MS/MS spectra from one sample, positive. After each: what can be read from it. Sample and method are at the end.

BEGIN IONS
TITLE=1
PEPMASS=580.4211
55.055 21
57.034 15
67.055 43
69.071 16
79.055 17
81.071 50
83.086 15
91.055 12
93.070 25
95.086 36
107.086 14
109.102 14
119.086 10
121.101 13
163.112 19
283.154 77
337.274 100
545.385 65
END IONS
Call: Tentative composition C33H58NO7+. Energy setting: 27.5.
Fragment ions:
  m/z 55.055 C4H7+
  m/z 57.034 C3H5O+
  m/z 67.055 C5H7+
  m/z 69.071 C5H9+
  m/z 79.055 C6H7+
  m/z 81.071 C6H9+
  m/z 83.086 C6H11+
  m/z 91.055 C7H7+
  m/z 93.070 C7H9+
  m/z 95.086 C7H11+
  m/z 107.086 C8H11+
  m/z 109.102 C8H13+
  m/z 119.086 C9H11+
  m/z 121.101 C9H13+
  m/z 163.112 C11H15O+
  m/z 283.154 C15H23O5+
  m/z 337.274 C21H37O3+
  m/z 545.385 C33H53O6+

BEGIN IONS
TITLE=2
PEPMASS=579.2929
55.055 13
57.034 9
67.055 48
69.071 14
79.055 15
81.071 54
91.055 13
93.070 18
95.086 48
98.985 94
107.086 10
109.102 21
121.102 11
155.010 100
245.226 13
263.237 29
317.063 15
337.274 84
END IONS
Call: Tentative composition C27H48O11P+. Likely class: Glycerophospholipids. Energy setting: 27.5.
Fragment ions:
  m/z 55.055 C4H7+
  m/z 57.034 C3H5O+
  m/z 67.055 C5H7+
  m/z 69.071 C5H9+
  m/z 79.055 C6H7+
  m/z 81.071 C6H9+
  m/z 91.055 C7H7+
  m/z 93.070 C7H9+
  m/z 95.086 C7H11+
  m/z 98.985 H4O4P+
  m/z 107.086 C8H11+
  m/z 109.102 C8H13+
  m/z 121.102 C9H13+
  m/z 155.010 C3H8O5P+
  m/z 245.226 C18H29+
  m/z 263.237 C18H31O+
  m/z 317.063 C9H18O10P+
  m/z 337.274 C21H37O3+

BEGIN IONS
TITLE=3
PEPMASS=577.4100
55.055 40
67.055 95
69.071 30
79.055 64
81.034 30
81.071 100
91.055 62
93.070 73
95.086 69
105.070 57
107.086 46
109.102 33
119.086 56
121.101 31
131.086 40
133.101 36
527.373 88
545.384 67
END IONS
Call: Likely formula C34H56O7 ([M+H]+, ion C34H57O7+). Energy setting: 27.5.
Fragment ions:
  m/z 55.055 C4H7+
  m/z 67.055 C5H7+
  m/z 69.071 C5H9+
  m/z 79.055 C6H7+
  m/z 81.034 C5H5O+
  m/z 81.071 C6H9+
  m/z 91.055 C7H7+
  m/z 93.070 C7H9+
  m/z 95.086 C7H11+
  m/z 105.070 C8H9+
  m/z 107.086 C8H11+
  m/z 109.102 C8H13+
  m/z 119.086 C9H11+
  m/z 121.101 C9H13+
  m/z 131.086 C10H11+
  m/z 133.101 C10H13+
  m/z 527.373 C33H51O5+
  m/z 545.384 C33H53O6+

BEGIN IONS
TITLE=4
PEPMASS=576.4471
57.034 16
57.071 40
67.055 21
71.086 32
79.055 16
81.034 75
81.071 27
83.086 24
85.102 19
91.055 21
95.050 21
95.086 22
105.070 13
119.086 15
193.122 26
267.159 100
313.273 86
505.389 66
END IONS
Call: Tentative composition C31H62NO8+. Energy setting: 27.5.
Fragment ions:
  m/z 57.034 C3H5O+
  m/z 57.071 C4H9+
  m/z 67.055 C5H7+
  m/z 71.086 C5H11+
  m/z 79.055 C6H7+
  m/z 81.034 C5H5O+
  m/z 81.071 C6H9+
  m/z 83.086 C6H11+
  m/z 85.102 C6H13+
  m/z 91.055 C7H7+
  m/z 95.050 C6H7O+
  m/z 95.086 C7H11+
  m/z 105.070 C8H9+
  m/z 119.086 C9H11+
  m/z 193.122 C12H17O2+
  m/z 267.159 C15H23O4+
  m/z 505.389 C31H53O5+

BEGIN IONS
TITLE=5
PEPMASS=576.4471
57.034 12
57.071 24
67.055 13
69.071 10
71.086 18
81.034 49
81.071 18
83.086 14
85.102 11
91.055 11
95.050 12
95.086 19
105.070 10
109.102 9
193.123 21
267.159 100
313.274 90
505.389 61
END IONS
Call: Tentative composition C31H62NO8+. Energy setting: 27.5.
Fragment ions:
  m/z 57.034 C3H5O+
  m/z 57.071 C4H9+
  m/z 67.055 C5H7+
  m/z 69.071 C5H9+
  m/z 71.086 C5H11+
  m/z 81.034 C5H5O+
  m/z 81.071 C6H9+
  m/z 83.086 C6H11+
  m/z 85.102 C6H13+
  m/z 91.055 C7H7+
  m/z 95.050 C6H7O+
  m/z 95.086 C7H11+
  m/z 105.070 C8H9+
  m/z 109.102 C8H13+
  m/z 193.123 C12H17O2+
  m/z 267.159 C15H23O4+
  m/z 313.274 C19H37O3+
  m/z 505.389 C31H53O5+

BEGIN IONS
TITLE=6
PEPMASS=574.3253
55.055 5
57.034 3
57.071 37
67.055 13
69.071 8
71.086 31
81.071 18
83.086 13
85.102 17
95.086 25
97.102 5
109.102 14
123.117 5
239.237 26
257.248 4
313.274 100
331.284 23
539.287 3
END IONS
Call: Tentatively the lipid SQMG 16:0 (C25H48O11S, [M+NH4]+). Energy setting: 27.5.
Fragment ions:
  m/z 55.055 C4H7+
  m/z 57.071 C4H9+
  m/z 67.055 C5H7+
  m/z 69.071 C5H9+
  m/z 71.086 C5H11+
  m/z 81.071 C6H9+
  m/z 83.086 C6H11+
  m/z 85.102 C6H13+
  m/z 95.086 C7H11+
  m/z 97.102 C7H13+
  m/z 109.102 C8H13+
  m/z 123.117 C9H15+
  m/z 239.237 C16H31O+
  m/z 257.248 C16H33O2+
  m/z 313.274 C19H37O3+
  m/z 331.284 C19H39O4+

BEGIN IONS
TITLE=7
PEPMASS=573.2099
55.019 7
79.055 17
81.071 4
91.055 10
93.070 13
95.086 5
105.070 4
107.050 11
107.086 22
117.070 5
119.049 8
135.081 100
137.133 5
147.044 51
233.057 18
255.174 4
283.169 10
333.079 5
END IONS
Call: Low-mass fragments fit 135.081 C9H11O+, 117.070 C9H9+, 107.086 C8H11+, 107.050 C7H7O+, 95.086 C7H11+, 93.070 C7H9+, 91.055 C7H7+, 79.055 C6H7+. Tentative formulas, best first: C31H34NaO9+ 0.43. Energy setting: 27.5.

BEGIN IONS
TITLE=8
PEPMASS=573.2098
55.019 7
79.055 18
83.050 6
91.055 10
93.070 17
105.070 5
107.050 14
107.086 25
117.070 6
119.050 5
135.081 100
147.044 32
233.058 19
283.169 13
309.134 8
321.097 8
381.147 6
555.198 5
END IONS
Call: Tentative formulas, best first: C26H38O12P+ 0.63; C31H34NaO9+ 0.24. If right, neutral C26H37O12P, [M+H]+. If C26H38O12P+: peaks explained: 555.198 C26H36O11P+, 381.147 C19H26O6P+, 321.097 C16H17O7+, 309.134 C16H21O6+, 283.169 C19H23O2+, 233.058 C9H14O5P+, 147.044 C9H7O2+, 135.081 C9H11O+, 119.050 C8H7O+, 117.070 C9H9+, 107.086 C8H11+, 107.050 C7H7O+, 105.070 C8H9+, 93.070 C7H9+, 91.055 C7H7+, 83.050 C5H7O+, 79.055 C6H7+, 55.019 C3H3O+. Energy setting: 27.5.

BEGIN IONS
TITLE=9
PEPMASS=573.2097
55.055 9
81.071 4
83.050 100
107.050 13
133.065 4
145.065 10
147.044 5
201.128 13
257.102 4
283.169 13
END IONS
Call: Low-mass fragments fit 107.050 C7H7O+, 83.050 C5H7O+. Tentative formulas, best first: C31H34NaO9+ 0.29. Energy setting: 27.5.

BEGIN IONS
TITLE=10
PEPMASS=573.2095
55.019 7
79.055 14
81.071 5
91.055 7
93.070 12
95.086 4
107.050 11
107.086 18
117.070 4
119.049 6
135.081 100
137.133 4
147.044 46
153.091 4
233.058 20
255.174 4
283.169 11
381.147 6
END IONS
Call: Tentative formulas, best first: C26H38O12P+ 0.65; C31H34NaO9+ 0.24. If right, neutral C26H37O12P, [M+H]+. If C26H38O12P+: main product ions: 381.147 C19H26O6P+, 283.169 C19H23O2+, 233.058 C9H14O5P+, 147.044 C9H7O2+, 137.133 C10H17+, 135.081 C9H11O+, 119.049 C8H7O+, 117.070 C9H9+, 107.086 C8H11+, 107.050 C7H7O+, 93.070 C7H9+, 91.055 C7H7+, 81.071 C6H9+, 79.055 C6H7+, 55.019 C3H3O+. Energy setting: 27.5.

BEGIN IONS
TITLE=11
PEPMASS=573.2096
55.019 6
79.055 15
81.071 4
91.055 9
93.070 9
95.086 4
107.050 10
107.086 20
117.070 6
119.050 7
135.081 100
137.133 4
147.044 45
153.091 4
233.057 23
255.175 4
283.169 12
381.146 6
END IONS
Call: Tentative formulas, best first: C26H38O12P+ 0.69; C31H34NaO9+ 0.24. If right, neutral C26H37O12P, [M+H]+. If C26H38O12P+: assigned ions: 381.146 C19H26O6P+, 283.169 C19H23O2+, 255.175 C18H23O+, 233.057 C9H14O5P+, 153.091 C9H13O2+, 147.044 C9H7O2+, 135.081 C9H11O+, 119.050 C8H7O+, 117.070 C9H9+, 107.086 C8H11+, 107.050 C7H7O+, 93.070 C7H9+, 91.055 C7H7+, 79.055 C6H7+, 55.019 C3H3O+. Energy setting: 27.5.

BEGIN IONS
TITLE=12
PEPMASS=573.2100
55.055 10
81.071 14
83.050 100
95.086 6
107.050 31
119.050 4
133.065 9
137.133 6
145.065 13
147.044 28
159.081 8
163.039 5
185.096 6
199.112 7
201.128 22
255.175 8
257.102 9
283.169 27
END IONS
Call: Low-mass fragments fit 137.133 C10H17+, 107.050 C7H7O+, 95.086 C7H11+, 83.050 C5H7O+, 81.071 C6H9+. Tentative formulas, best first: C26H38O12P+ 0.18; C31H34NaO9+ 0.12. Energy setting: 27.5.

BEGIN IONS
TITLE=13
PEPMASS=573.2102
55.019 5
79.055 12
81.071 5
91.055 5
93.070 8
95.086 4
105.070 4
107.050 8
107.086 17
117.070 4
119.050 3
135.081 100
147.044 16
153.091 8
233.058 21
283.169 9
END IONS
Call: Low-mass fragments fit 135.081 C9H11O+, 107.086 C8H11+, 107.050 C7H7O+, 93.070 C7H9+, 91.055 C7H7+, 81.071 C6H9+, 79.055 C6H7+. Tentative formulas, best first: C26H38O12P+ 0.18; C31H34NaO9+ 0.09. Energy setting: 27.5.

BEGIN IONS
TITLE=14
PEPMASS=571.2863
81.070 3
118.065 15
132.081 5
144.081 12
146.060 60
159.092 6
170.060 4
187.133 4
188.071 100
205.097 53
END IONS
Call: Low-mass fragments fit 159.092 C10H11N2+, 144.081 C10H10N+, 118.065 C8H8N+. Tentative formulas, best first: C27H43N2O11+ 0.41. Energy setting: 27.5.

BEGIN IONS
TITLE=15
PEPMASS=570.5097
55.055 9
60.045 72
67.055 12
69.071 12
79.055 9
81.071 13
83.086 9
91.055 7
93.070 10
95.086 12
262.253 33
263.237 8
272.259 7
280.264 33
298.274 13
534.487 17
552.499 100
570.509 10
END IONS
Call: Likely formula C34H67NO5 ([M+H]+, ion C34H68NO5+). Energy setting: 27.5.
Fragment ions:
  m/z 55.055 C4H7+
  m/z 60.045 C2H6NO+
  m/z 67.055 C5H7+
  m/z 69.071 C5H9+
  m/z 79.055 C6H7+
  m/z 81.071 C6H9+
  m/z 83.086 C6H11+
  m/z 91.055 C7H7+
  m/z 93.070 C7H9+
  m/z 95.086 C7H11+
  m/z 262.253 C18H32N+
  m/z 263.237 C18H31O+
  m/z 272.259 C16H34NO2+
  m/z 280.264 C18H34NO+
  m/z 298.274 C18H36NO2+
  m/z 534.487 C34H64NO3+
  m/z 552.499 C34H66NO4+
  m/z 570.509 precursor

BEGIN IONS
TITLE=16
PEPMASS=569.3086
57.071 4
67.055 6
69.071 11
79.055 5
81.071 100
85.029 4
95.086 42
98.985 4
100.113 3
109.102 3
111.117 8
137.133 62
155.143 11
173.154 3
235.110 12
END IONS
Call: Tentative formulas, best first: C26H50O11P+ 0.70; C31H46NaO8+ 0.27. If right, neutral C26H49O11P, [M+H]+. If C26H50O11P+: fragment formulas: 235.110 C10H20O4P+, 155.143 C10H19O+, 137.133 C10H17+, 111.117 C8H15+, 95.086 C7H11+, 85.029 C4H5O2+, 81.071 C6H9+, 79.055 C6H7+, 69.071 C5H9+, 67.055 C5H7+, 57.071 C4H9+. Energy setting: 27.5.

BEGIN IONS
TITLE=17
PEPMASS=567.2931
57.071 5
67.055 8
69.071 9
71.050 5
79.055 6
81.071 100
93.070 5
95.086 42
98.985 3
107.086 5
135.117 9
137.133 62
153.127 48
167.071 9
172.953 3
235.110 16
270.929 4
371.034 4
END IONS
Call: Low-mass fragments fit 153.127 C10H17O+, 137.133 C10H17+, 135.117 C10H15+, 95.086 C7H11+, 93.070 C7H9+, 81.071 C6H9+, 79.055 C6H7+, 69.071 C5H9+. Tentative formulas, best first: C26H48O11P+ 0.42; C31H44NaO8+ 0.27. Energy setting: 27.5.

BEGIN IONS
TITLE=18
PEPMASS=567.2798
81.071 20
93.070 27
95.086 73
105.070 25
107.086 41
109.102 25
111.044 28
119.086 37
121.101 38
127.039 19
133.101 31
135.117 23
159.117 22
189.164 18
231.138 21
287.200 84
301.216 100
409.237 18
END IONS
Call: [M+H]+ of C29H42O11; a weak lead is C=C1CCC2C(C)(COC3OC(COC(=O)CC(=O)O)C(O)C(O)C3O)CCCC2(C)C1CCC1=CCOC1=O or something close to it. Likely class: Prenol lipids. Energy setting: 27.5.
Fragment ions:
  m/z 81.071 C6H9+
  m/z 93.070 C7H9+
  m/z 95.086 C7H11+
  m/z 105.070 C8H9+
  m/z 107.086 C8H11+
  m/z 109.102 C8H13+
  m/z 111.044 C6H7O2+
  m/z 119.086 C9H11+
  m/z 121.101 C9H13+
  m/z 127.039 C6H7O3+
  m/z 133.101 C10H13+
  m/z 135.117 C10H15+
  m/z 159.117 C12H15+
  m/z 189.164 C14H21+
  m/z 231.138 C15H19O2+
  m/z 287.200 C19H27O2+
  m/z 301.216 C20H29O2+
  m/z 409.237 C26H33O4+
Structure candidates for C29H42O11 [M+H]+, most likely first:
  C=C1CCC2C(C)(COC3OC(COC(=O)CC(=O)O)C(O)C(O)C3O)CCCC2(C)C1CCC1=CCOC1=O: 35%
  none of these: 65%

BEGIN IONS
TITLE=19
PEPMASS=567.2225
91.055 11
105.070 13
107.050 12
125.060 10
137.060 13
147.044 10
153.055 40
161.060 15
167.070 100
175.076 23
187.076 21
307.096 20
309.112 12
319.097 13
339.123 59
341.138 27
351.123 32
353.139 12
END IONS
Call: Tentative composition C31H35O10+. Energy setting: 27.5.
Fragment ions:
  m/z 91.055 C7H7+
  m/z 105.070 C8H9+
  m/z 107.050 C7H7O+
  m/z 125.060 C7H9O2+
  m/z 137.060 C8H9O2+
  m/z 147.044 C9H7O2+
  m/z 153.055 C8H9O3+
  m/z 161.060 C10H9O2+
  m/z 167.070 C9H11O3+
  m/z 175.076 C11H11O2+
  m/z 187.076 C12H11O2+
  m/z 309.112 C19H17O4+
  m/z 319.097 C20H15O4+
  m/z 339.123 C20H19O5+
  m/z 341.138 C20H21O5+
  m/z 351.123 C21H19O5+
  m/z 353.139 C21H21O5+

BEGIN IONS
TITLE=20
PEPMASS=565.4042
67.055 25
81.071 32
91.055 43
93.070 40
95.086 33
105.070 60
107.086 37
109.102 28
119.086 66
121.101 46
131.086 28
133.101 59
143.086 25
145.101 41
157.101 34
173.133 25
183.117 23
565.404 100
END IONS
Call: [M+H]+ of C40H52O2; a weak lead is CC(C#CC1=C(C)CC(O)CC1(C)C)=CC=CC(C)=CC=CC=C(C)C=CC=C(C)C#CC1C(C)=CC(O)CC1(C)C or something close to it. Energy setting: 27.5.
Fragment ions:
  m/z 67.055 C5H7+
  m/z 81.071 C6H9+
  m/z 91.055 C7H7+
  m/z 93.070 C7H9+
  m/z 95.086 C7H11+
  m/z 105.070 C8H9+
  m/z 107.086 C8H11+
  m/z 109.102 C8H13+
  m/z 119.086 C9H11+
  m/z 121.101 C9H13+
  m/z 131.086 C10H11+
  m/z 133.101 C10H13+
  m/z 143.086 C11H11+
  m/z 145.101 C11H13+
  m/z 157.101 C12H13+
  m/z 173.133 C13H17+
  m/z 183.117 C14H15+
  m/z 565.404 precursor
Structure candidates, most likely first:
  violaxanthin, CC(C=CC=C(C)C=CC12OC1(C)CC(O)CC2(C)C)=CC=CC=C(C)C=CC=C(C)C=CC12OC1(C)CC(O)CC2(C)C as [M+H-2H2O]+: 5%
  CC(C#CC1=C(C)CC(O)CC1(C)C)=CC=CC(C)=CC=CC=C(C)C=CC=C(C)C#CC1C(C)=CC(O)CC1(C)C as [M+H]+: 5%
  none of these: 90%

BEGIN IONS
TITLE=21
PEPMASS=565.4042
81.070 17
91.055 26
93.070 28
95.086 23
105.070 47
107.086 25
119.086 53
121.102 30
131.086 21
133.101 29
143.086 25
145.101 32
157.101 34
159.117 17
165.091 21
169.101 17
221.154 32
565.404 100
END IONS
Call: [M+H]+ of C40H52O2; a weak lead is CC(C#CC1=C(C)CC(O)CC1(C)C)=CC=CC(C)=CC=CC=C(C)C=CC=C(C)C#CC1C(C)=CC(O)CC1(C)C or something close to it. Likely class: Prenol lipids. Energy setting: 27.5.
Fragment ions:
  m/z 81.070 C6H9+
  m/z 91.055 C7H7+
  m/z 93.070 C7H9+
  m/z 95.086 C7H11+
  m/z 105.070 C8H9+
  m/z 107.086 C8H11+
  m/z 119.086 C9H11+
  m/z 121.102 C9H13+
  m/z 131.086 C10H11+
  m/z 133.101 C10H13+
  m/z 143.086 C11H11+
  m/z 145.101 C11H13+
  m/z 157.101 C12H13+
  m/z 159.117 C12H15+
  m/z 165.091 C10H13O2+
  m/z 169.101 C13H13+
  m/z 221.154 C14H21O2+
  m/z 565.404 precursor
Structure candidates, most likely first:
  violaxanthin, CC(C=CC=C(C)C=CC12OC1(C)CC(O)CC2(C)C)=CC=CC=C(C)C=CC=C(C)C=CC12OC1(C)CC(O)CC2(C)C as [M+H-2H2O]+: 5%
  CC(C#CC1=C(C)CC(O)CC1(C)C)=CC=CC(C)=CC=CC=C(C)C=CC=C(C)C#CC1C(C)=CC(O)CC1(C)C as [M+H]+: 5%
  none of these: 90%

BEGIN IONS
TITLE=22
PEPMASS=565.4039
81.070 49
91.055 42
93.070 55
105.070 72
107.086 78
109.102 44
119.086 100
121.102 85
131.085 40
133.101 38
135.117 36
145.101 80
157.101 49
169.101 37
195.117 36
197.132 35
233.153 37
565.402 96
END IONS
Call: Tentative formulas, best first: C40H53O2+ 0.87. If right, neutral C40H52O2, [M+H]+. If C40H53O2+: fragments: 233.153 C15H21O2+, 197.132 C15H17+, 195.117 C15H15+, 169.101 C13H13+, 157.101 C12H13+, 145.101 C11H13+, 135.117 C10H15+, 133.101 C10H13+, 131.085 C10H11+, 121.102 C9H13+, 119.086 C9H11+, 109.102 C8H13+, 107.086 C8H11+, 105.070 C8H9+, 93.070 C7H9+, 91.055 C7H7+, 81.070 C6H9+. Energy setting: 27.5.

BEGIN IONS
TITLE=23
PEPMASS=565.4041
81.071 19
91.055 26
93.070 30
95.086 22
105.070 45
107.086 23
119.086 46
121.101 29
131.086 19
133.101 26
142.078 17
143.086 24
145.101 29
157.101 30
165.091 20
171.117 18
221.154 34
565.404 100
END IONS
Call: [M+H]+ of C40H52O2; a weak lead is CC(C#CC1=C(C)CC(O)CC1(C)C)=CC=CC(C)=CC=CC=C(C)C=CC=C(C)C#CC1C(C)=CC(O)CC1(C)C or something close to it. Energy setting: 27.5.
Fragment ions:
  m/z 81.071 C6H9+
  m/z 91.055 C7H7+
  m/z 93.070 C7H9+
  m/z 95.086 C7H11+
  m/z 105.070 C8H9+
  m/z 107.086 C8H11+
  m/z 119.086 C9H11+
  m/z 121.101 C9H13+
  m/z 131.086 C10H11+
  m/z 133.101 C10H13+
  m/z 142.078 C11H10+•
  m/z 143.086 C11H11+
  m/z 145.101 C11H13+
  m/z 157.101 C12H13+
  m/z 165.091 C10H13O2+
  m/z 171.117 C13H15+
  m/z 221.154 C14H21O2+
  m/z 565.404 precursor
Structure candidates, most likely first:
  violaxanthin, CC(C=CC=C(C)C=CC12OC1(C)CC(O)CC2(C)C)=CC=CC=C(C)C=CC=C(C)C=CC12OC1(C)CC(O)CC2(C)C as [M+H-2H2O]+: 5%
  CC(C#CC1=C(C)CC(O)CC1(C)C)=CC=CC(C)=CC=CC=C(C)C=CC=C(C)C#CC1C(C)=CC(O)CC1(C)C as [M+H]+: 5%
  none of these: 90%

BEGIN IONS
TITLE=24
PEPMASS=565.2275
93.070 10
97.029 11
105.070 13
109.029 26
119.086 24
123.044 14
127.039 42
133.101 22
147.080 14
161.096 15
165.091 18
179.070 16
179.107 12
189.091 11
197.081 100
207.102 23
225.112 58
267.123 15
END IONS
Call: Likely formula C28H36O12 ([M+H]+, ion C28H37O12+). Energy setting: 27.5.
Fragment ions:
  m/z 93.070 C7H9+
  m/z 97.029 C5H5O2+
  m/z 105.070 C8H9+
  m/z 109.029 C6H5O2+
  m/z 119.086 C9H11+
  m/z 123.044 C7H7O2+
  m/z 127.039 C6H7O3+
  m/z 133.101 C10H13+
  m/z 147.080 C10H11O+
  m/z 161.096 C11H13O+
  m/z 165.091 C10H13O2+
  m/z 179.070 C10H11O3+
  m/z 179.107 C11H15O2+
  m/z 189.091 C12H13O2+
  m/z 197.081 C10H13O4+
  m/z 207.102 C12H15O3+
  m/z 225.112 C12H17O4+
  m/z 267.123 C14H19O5+

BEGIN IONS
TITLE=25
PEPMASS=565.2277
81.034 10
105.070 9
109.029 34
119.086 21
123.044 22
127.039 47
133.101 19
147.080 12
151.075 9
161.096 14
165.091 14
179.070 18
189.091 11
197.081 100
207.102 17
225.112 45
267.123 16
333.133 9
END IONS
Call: Likely formula C28H36O12 ([M+H]+, ion C28H37O12+). Energy setting: 27.5.
Fragment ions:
  m/z 81.034 C5H5O+
  m/z 105.070 C8H9+
  m/z 109.029 C6H5O2+
  m/z 119.086 C9H11+
  m/z 123.044 C7H7O2+
  m/z 127.039 C6H7O3+
  m/z 133.101 C10H13+
  m/z 147.080 C10H11O+
  m/z 151.075 C9H11O2+
  m/z 161.096 C11H13O+
  m/z 165.091 C10H13O2+
  m/z 179.070 C10H11O3+
  m/z 189.091 C12H13O2+
  m/z 197.081 C10H13O4+
  m/z 207.102 C12H15O3+
  m/z 225.112 C12H17O4+
  m/z 267.123 C14H19O5+
  m/z 333.133 C18H21O6+

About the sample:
Study organism: Solidago canadensis
Acquired on: Q Exactive
Title: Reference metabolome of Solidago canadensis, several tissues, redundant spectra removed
